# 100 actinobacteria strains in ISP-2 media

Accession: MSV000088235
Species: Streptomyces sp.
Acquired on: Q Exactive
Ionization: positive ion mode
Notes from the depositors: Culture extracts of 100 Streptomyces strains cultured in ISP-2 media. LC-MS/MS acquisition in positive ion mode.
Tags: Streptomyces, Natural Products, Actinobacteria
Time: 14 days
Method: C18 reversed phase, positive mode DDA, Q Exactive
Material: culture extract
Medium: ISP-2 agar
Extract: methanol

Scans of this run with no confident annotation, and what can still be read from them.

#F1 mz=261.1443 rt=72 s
mz 132.1018 | intensity 10000 | label C6H14NO2+; mz 244.1178 | intensity 2695 | label C11H18NO5+ (NH3 lost)
mz 198.1122 | intensity 2383 | label C10H16NO3+ (CH5NO2 lost); mz 245.0918 | intensity 2206
mz 261.1443 | intensity 2086 | label C11H21N2O5+ (precursor); mz 130.0498 | intensity 1476 | label C5H8NO3+
mz 203.0812 | intensity 820
Annotation: [M+H]+ of C11H20N2O5; a weak lead is gamma-Glutamylleucine, CC(C)CC(NC(=O)CCC(N)C(=O)O)C(=O)O or something close to it. Class: Carboxylic acids and derivatives. (p = 0.66).
Ranked candidates for C11H20N2O5 [M+H]+: 66% gamma-Glutamylleucine, CC(C)CC(NC(=O)CCC(N)C(=O)O)C(=O)O; 9% gamma-Glu-Ile, CCC(C)C(NC(=O)CCC(N)C(=O)O)C(=O)O; 25% none of these

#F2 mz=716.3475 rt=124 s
mz 716.3453 | intensity 10000 | label C30H50N7O13+ (precursor); mz 603.2615 | intensity 6841 | label C24H39N6O12+
mz 371.1556 | intensity 5630; mz 470.2243 | intensity 3516
mz 484.2396 | intensity 3511; mz 555.3126 | intensity 2910
mz 183.1491 | intensity 2052 | label C10H19N2O+; mz 583.3076 | intensity 2041
mz 353.1454 | intensity 2031; mz 256.1293 | intensity 1851
mz 211.1439 | intensity 1833 | label C11H19N2O2+; mz 452.2130 | intensity 1525
mz 369.2129 | intensity 1420; mz 466.2300 | intensity 1304
Annotation: Best ion formula, uncertain: C30H50N7O13+. (p = 0.51)

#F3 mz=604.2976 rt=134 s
mz 489.2339 | intensity 10000 | label C24H33N4O7+; mz 326.1706 | intensity 8604 | label C15H24N3O5+
mz 261.1231 | intensity 6836 | label C14H17N2O3+; mz 227.1024 | intensity 6357 | label C10H15N2O4+
mz 233.1282 | intensity 4919 | label C13H17N2O2+; mz 360.1914 | intensity 3926 | label C19H26N3O4+
mz 197.1282 | intensity 3696 | label C10H17N2O2+; mz 169.1333 | intensity 2939 | label C9H17N2O+
mz 461.2389 | intensity 2917 | label C23H33N4O6+; mz 604.2977 | intensity 2625 | label C29H42N5O9+ (precursor)
mz 441.2339 | intensity 2180 | label C20H33N4O7+; mz 116.0705 | intensity 2147 | label C5H10NO2+
mz 136.0756 | intensity 2079 | label C8H10NO+; mz 342.1809 | intensity 1973 | label C19H24N3O3+
Annotation: [M+H]+ of C29H41N5O9; probably beta-casochemotide-1, CC(C)C(NC(=O)C1CCCN1C(=O)C(N)Cc1ccc(O)cc1)C(=O)NC(CCC(=O)O)C(=O)N1CCCC1C(=O)O or a near isomer. Class: Polypeptides. (p = 0.74).
Ranked candidates for C29H41N5O9 [M+H]+: 74% beta-casochemotide-1, CC(C)C(NC(=O)C1CCCN1C(=O)C(N)Cc1ccc(O)cc1)C(=O)NC(CCC(=O)O)C(=O)N1CCCC1C(=O)O; 26% none of these
